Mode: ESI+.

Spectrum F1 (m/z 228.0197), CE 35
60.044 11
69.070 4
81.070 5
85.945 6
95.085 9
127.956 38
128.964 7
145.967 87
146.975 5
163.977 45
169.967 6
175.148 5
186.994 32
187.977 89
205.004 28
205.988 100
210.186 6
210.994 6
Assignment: Likely inorganic or metal-containing ion. This scan alone may not settle the call. Estimated probability 0.78. Eluted at 3.9 min.

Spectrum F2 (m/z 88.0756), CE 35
59.049 14 C3H7O+ (CH3N lost)
63.020 13
65.999 10
70.065 32 C4H8N+ (H2O lost)
88.076 100 precursor
Assignment: C4H10NO+; most likely C4H9NO as [M+H]+. No structure assigned. Estimated probability 0.81. The spectrum may be mixed. Eluted at 3.9 min.
Chance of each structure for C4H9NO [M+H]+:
  0.26 2-(1-Aziridinyl)ethanol, OCCN1CC1
  0.06 3-aminobut-3-en-2-ol, C=C(N)C(C)O
  0.06 2-(methylideneamino)propan-2-ol, C=NC(C)(C)O
  0.62 none of these

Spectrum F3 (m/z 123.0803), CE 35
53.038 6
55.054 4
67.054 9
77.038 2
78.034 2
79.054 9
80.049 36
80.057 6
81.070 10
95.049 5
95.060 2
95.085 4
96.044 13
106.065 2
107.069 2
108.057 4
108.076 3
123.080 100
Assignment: Composition C8H11O+; not identified further. This scan alone may not settle the call. The spectrum may be mixed. Eluted at 3.9 min.

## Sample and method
Sample origin: Homo sapiens
Mass spectrometer: Thermo Orbitrap Fusion Lumos Tribrid
Run details: material: pre-infusion CD19 CAR-T cells; method: HILIC positive mode; clinical group: leukemia; outcome: Short term responders; sample source: CAR-T cells
Project: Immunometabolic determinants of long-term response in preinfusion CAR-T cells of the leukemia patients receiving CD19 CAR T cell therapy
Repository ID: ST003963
